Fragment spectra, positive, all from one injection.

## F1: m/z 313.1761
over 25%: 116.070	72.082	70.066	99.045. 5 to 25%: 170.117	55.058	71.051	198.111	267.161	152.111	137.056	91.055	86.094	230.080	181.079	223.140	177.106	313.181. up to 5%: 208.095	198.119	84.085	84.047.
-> By mass alone: 116.070 C5H10NO2+, 99.045 C5H7O2+, 91.055 C7H7+, 72.082 C4H10N+, 70.066 C4H8N+. Commonly read as 70.066 (proline immonium), though other structures fit. Formula candidates: C15H25N2O5+ (60% of fragment height). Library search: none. tR 575 s.

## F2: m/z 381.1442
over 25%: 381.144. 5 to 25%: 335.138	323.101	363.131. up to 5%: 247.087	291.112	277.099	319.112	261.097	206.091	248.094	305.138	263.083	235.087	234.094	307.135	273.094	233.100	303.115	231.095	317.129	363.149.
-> Ion C21H21N2O5+, likely [M+H]+ of C21H20N2O5; structure open. tR 582 s.
Peak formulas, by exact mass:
  m/z 381.144 precursor
  m/z 335.138 C20H19N2O3+ (CH2O2 lost)
  m/z 323.101 C18H15N2O4+ (C3H6O lost)
  m/z 317.129 C20H17N2O2+ (CH2O2 + H2O lost)
  m/z 307.135 C20H19O3+ (CH2N2O2 lost)
  m/z 303.115 C19H15N2O2+ (C2H6O3 lost)
  m/z 291.112 C18H15N2O2+ (C3H6O3 lost)
  m/z 277.099 C17H13N2O2+
  m/z 263.083 C16H11N2O2+
  m/z 248.094 C13H14NO4+
  m/z 247.087 C16H11N2O+
  m/z 235.087 C15H11N2O+
  m/z 234.094 C16H12NO+

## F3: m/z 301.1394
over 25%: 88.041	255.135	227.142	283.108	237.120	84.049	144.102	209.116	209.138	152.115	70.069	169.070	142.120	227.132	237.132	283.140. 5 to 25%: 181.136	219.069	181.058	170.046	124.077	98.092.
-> Best ion formula, uncertain: C13H21N2O6+. tR 581 s.

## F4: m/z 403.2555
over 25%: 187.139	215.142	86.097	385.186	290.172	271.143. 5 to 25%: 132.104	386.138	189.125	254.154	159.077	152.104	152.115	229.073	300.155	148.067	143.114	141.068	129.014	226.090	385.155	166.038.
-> By mass alone: 86.097 C5H12N+. Commonly read as 86.097 (leucine or isoleucine immonium), though other structures fit. No confident formula. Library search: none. tR 579 s.

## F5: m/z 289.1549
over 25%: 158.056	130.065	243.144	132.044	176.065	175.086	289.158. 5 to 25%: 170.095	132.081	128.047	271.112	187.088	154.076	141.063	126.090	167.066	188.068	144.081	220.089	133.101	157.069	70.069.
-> Ion C16H21N2O3+, likely [M+H]+ of C16H20N2O3; structure open. tR 583 s.

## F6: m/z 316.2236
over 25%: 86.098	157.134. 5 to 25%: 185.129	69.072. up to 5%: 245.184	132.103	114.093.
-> The ion is C15H30N3O4+. This scan alone may not settle the call. Much of the strong signal is not assigned to this ion. tR 578 s.

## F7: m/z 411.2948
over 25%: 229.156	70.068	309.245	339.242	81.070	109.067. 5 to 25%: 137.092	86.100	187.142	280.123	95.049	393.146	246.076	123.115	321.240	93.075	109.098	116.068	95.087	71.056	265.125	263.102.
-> By mass alone: 95.087 C7H11+, 81.070 C6H9+. No confident formula. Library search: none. tR 582 s.

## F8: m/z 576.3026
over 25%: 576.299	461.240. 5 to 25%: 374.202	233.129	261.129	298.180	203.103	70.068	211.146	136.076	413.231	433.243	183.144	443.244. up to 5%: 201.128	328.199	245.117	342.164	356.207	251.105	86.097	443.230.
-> By mass alone: 86.097 C5H12N+. No confident formula. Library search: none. tR 580 s.

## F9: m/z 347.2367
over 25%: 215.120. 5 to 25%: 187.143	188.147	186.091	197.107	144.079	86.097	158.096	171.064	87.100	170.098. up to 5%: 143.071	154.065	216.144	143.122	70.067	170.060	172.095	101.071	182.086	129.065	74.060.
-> Best ion formula, uncertain: C16H32N3O5+. What was isolated is the M+1 isotope of that ion. tR 576 s.

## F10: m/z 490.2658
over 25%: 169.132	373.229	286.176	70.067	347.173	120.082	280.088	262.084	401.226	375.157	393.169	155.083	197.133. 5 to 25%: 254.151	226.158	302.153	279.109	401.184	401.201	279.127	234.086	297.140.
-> Best ion formula, uncertain: C24H36N5O6+. tR 577 s.
Peak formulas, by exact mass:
  m/z 401.226 C17H31N5O6+•
  m/z 401.201 C24H25N4O2+ (H11NO4 lost)
  m/z 401.184 C20H25N4O5+ (C4H11NO lost)
  m/z 393.169 C22H23N3O4+•
  m/z 375.157 C19H23N2O6+
  m/z 373.229 C23H27N5+•
  m/z 347.173 C17H23N4O4+
  m/z 302.153 C21H20NO+
  m/z 297.140 C21H17N2+
  m/z 286.176 C13H24N3O4+
  m/z 279.127 C18H17NO2+•
  m/z 279.109 C12H15N4O4+
  m/z 254.151 C12H20N3O3+
  m/z 197.133 C15H17+
  m/z 155.083 C7H11N2O2+
  m/z 120.082 C8H10N+

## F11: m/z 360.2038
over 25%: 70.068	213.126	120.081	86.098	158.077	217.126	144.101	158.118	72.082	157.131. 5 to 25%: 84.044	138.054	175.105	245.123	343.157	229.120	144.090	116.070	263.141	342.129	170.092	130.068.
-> By mass alone: 120.081 C8H10N+, 116.070 C5H10NO2+, 86.098 C5H12N+, 84.044 C4H6NO+. Commonly read as 120.081 (phenylalanine immonium), 86.098 (leucine or isoleucine immonium), 84.044 (glutamate or glutamine fragment), though other structures fit. No confident formula. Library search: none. tR 582 s.

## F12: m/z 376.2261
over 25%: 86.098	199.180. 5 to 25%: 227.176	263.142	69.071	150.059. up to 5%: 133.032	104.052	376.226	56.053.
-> [M+H]+ of C17H33N3O4S; a weak lead is Leu-Ile-Met, CCC(C)C(NC(=O)C(N)CC(C)C)C(=O)NC(CCSC)C(=O)O or something close to it. tR 581 s.
Peak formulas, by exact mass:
  m/z 376.226 precursor
  m/z 263.142 C11H23N2O3S+
  m/z 227.176 C12H23N2O2+
  m/z 199.180 C11H23N2O+
  m/z 150.059 C5H12NO2S+
  m/z 133.032 C5H9O2S+
  m/z 86.098 C5H12N+

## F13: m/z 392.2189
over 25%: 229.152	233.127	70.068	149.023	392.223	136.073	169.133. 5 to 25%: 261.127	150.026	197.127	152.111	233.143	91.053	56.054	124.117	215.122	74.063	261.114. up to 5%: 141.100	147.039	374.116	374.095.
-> Best ion formula, uncertain: C20H30N3O5+. This scan alone may not settle the call. tR 581 s.

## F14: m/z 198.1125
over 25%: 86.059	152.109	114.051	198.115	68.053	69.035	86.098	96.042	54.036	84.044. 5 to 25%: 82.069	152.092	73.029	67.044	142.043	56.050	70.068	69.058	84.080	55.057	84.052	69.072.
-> Best ion formula, uncertain: C10H16NO3+. The call may need more than this one scan. tR 575 s.

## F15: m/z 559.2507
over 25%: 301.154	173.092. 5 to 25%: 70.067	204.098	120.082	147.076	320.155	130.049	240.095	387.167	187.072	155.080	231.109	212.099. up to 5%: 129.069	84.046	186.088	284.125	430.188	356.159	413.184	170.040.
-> Ion C26H35N6O8+, likely [M+H]+ of C26H34N6O8; structure open. Likely class: Polypeptides. This scan alone may not settle the call. tR 575 s.
Peak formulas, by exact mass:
  m/z 387.167 C19H23N4O5+
  m/z 320.155 C11H22N5O6+
  m/z 240.095 C5H14N5O6+
  m/z 231.109 C8H15N4O4+
  m/z 204.098 C7H14N3O4+
  m/z 186.088 C7H12N3O3+
  m/z 173.092 C7H13N2O3+
  m/z 147.076 C5H11N2O3+
  m/z 120.082 C8H10N+
Ranked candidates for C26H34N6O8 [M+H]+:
  NC(=O)CCC(NC(=O)C1CCC(=O)N1)C(=O)NC(Cc1ccccc1)C(=O)N1CCCC1C(=O)NCC(=O)O (in silico): 0.16
  none of these: 0.84

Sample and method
Source given for the study: vinegar
Instrument: Agilent 5977B,  TripleTOF5600
This injection: material: commercial vinegar
Dataset: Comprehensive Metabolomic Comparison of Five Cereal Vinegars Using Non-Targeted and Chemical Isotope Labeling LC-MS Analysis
